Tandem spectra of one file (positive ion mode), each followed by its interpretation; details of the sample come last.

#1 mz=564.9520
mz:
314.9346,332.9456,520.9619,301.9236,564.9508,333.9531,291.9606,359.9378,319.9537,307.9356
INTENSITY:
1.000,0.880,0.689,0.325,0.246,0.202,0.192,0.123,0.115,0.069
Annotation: Reads as inorganic or metal-containing ion. Confidence 0.65. RT 7.0 min.

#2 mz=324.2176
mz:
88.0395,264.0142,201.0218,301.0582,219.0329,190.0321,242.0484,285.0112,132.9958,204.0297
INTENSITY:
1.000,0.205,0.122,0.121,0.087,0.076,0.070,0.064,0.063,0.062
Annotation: Ion C18H30NO4+, likely [M+H]+ of C18H29NO4; structure open. Confidence 0.82. RT 7.5 min.
Fragment ions: m/z 88.0395 C3H6NO2+

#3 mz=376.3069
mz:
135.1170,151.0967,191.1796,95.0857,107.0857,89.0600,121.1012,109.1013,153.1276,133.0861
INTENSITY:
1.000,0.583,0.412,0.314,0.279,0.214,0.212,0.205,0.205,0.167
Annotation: Ion C20H42NO5+, likely [M+NH4]+ of C20H38O5; structure open. Confidence 0.89. RT 7.5 min.
Fragment ions: m/z 191.1796 C14H23+ loss of C6H19NO5; m/z 153.1276 C10H17O+; m/z 151.0967 C6H15O4+; m/z 135.1170 C10H15+; m/z 121.1012 C9H13+; m/z 109.1013 C8H13+; m/z 107.0857 C8H11+; m/z 95.0857 C7H11+

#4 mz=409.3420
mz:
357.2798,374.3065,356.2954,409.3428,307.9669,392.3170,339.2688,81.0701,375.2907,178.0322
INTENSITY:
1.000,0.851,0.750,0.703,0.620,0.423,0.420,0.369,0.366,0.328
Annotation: Best ion formula, uncertain: C24H45N2O3+. Confidence 0.81. RT 7.6 min.
Fragment ions: m/z 409.3428 precursor; m/z 392.3170 C24H42NO3+ loss of NH3; m/z 374.3065 C24H40NO2+ loss of H2O + NH3; m/z 356.2954 C24H38NO+ loss of 2 H2O + NH3; m/z 81.0701 C6H9+

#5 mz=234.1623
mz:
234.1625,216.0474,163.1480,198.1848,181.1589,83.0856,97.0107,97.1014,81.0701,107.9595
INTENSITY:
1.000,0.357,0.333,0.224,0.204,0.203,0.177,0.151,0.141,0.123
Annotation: Precursor loses HCl to 198.1848. Fragments with one fitting formula: 163.1480 C12H19+, 97.1014 C7H13+, 83.0856 C6H11+. Formula: undetermined. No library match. RT 7.6 min.

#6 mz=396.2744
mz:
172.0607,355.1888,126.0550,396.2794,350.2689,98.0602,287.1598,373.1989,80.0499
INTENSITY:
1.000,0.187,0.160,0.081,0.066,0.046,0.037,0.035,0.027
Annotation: Best ion formula, uncertain: C22H38NO5+. Confidence 0.88. RT 7.7 min.
Fragment ions: m/z 396.2794 precursor; m/z 350.2689 C21H36NO3+ loss of CH2O2; m/z 172.0607 C7H10NO4+; m/z 126.0550 C6H8NO2+; m/z 98.0602 C5H8NO+

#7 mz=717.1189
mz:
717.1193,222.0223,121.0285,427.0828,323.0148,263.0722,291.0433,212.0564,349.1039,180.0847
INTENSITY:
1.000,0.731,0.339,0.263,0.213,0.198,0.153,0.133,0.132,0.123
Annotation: Formula: undetermined. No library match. RT 7.7 min.

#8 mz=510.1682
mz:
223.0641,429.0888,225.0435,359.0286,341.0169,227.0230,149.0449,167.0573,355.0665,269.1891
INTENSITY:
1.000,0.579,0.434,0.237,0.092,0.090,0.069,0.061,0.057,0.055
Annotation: Reads as siloxane background ion. Confidence 0.95. RT 7.9 min.

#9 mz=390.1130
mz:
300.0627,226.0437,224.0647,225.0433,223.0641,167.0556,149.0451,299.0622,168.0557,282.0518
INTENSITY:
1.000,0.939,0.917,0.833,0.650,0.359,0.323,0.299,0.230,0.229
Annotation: Reads as siloxane background ion. Confidence 0.95. RT 8.0 min.

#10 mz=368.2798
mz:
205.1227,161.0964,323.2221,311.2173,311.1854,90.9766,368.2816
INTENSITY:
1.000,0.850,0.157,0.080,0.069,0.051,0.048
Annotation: Precursor loses C2H7N to 323.2221. Tentative formulas, best first: C21H38NO4+ (score 0.16, explains 43%). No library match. RT 8.2 min.

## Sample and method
Source: Escherichia coli
Instrument: Q Exactive
Method: chelomics with zinc
Treatment: domoic acid
Strain: Nissle
Material: culture extract
Project: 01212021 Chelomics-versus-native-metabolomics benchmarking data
